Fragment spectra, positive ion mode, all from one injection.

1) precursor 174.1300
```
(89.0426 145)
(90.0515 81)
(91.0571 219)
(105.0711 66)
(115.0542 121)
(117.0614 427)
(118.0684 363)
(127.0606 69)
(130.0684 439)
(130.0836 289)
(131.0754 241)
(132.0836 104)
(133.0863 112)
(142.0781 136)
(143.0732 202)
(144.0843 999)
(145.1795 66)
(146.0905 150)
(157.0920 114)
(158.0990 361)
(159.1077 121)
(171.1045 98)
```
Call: Best ion formula, uncertain: C12H16N+. This scan alone may not settle the call. Some main peaks are unassigned, so the spectrum may be mixed. RT 288 s.

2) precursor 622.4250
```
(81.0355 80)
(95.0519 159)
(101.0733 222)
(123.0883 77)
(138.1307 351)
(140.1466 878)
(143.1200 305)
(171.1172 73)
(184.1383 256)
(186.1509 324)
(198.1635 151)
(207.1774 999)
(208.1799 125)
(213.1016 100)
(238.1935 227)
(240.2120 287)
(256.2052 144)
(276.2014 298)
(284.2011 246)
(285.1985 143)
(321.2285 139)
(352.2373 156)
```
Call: Low-mass fragments fit 171.1172 C13H15+. RT 289 s.

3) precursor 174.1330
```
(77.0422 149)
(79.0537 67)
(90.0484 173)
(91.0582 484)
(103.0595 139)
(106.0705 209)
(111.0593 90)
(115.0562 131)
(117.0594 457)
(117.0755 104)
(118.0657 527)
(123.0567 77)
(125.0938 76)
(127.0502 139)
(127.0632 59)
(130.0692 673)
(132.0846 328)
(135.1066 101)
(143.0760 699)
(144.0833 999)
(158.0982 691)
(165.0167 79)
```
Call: Precursor loses C3H6 to 132.0846, C5H8 to 106.0705. RT 289 s.

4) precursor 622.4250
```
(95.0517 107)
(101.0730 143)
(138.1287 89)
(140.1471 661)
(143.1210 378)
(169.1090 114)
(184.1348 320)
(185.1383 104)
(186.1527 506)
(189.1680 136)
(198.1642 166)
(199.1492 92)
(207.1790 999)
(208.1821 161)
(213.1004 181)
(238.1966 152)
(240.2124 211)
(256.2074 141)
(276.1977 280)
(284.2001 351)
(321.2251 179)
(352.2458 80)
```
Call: Low-mass fragments fit 169.1090 C7H13N4O+, 138.1287 C9H16N+. RT 290 s.

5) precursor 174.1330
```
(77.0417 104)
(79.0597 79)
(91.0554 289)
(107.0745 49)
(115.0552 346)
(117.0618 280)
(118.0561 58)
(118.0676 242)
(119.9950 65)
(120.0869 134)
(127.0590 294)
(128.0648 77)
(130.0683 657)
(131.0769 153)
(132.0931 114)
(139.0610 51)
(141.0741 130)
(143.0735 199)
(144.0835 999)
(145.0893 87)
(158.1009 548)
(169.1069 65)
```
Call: Unknown. RT 290 s.

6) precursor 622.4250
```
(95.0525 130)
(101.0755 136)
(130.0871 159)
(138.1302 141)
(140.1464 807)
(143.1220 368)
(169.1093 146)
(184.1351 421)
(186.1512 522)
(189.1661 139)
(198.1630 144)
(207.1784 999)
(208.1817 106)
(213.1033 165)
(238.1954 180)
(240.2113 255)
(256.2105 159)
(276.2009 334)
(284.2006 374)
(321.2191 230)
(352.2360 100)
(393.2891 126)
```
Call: Low-mass fragments fit 169.1093 C7H13N4O+, 130.0871 C6H12NO2+. RT 291 s.

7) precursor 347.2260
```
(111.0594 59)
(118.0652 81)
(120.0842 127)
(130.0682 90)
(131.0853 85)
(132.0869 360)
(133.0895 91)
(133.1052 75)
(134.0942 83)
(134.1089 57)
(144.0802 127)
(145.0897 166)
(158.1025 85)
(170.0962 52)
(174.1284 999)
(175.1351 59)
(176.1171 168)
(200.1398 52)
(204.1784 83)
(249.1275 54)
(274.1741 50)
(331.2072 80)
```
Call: C22H27N4+; most likely C22H26N4 as [M+H]+. No structure assigned. Estimated probability 0.79. RT 291 s.
Structure candidates for C22H26N4 [M+H]+, most likely first: CN(c1ccn(-c2ccccc2)n1)C1CCN(Cc2ccccc2)CC1 (in silico), p=5%; CN(c1ccnn1-c1ccccc1)C1CCN(Cc2ccccc2)CC1 (in silico), p=5%; none of these, p=90%
Peak formulas, by exact mass: 174.1284 C12H16N+; 145.0897 C10H11N+•; 118.0652 C8H8N+

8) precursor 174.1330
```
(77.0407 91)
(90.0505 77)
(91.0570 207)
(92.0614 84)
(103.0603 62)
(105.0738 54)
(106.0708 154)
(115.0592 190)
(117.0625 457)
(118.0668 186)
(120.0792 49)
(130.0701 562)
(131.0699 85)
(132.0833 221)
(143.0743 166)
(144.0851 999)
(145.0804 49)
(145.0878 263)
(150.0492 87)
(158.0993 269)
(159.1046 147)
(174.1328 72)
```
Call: Precursor loses C3H9N to 115.0592, C5H8 to 106.0708. RT 295 s.

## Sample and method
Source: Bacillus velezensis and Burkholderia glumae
Instrument: Xevo G2 Q-Tof
Preparation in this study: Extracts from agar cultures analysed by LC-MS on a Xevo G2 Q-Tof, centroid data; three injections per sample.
Setting: co-culture zone, pathogen side
Treatment: co-culture with B. glumae
Data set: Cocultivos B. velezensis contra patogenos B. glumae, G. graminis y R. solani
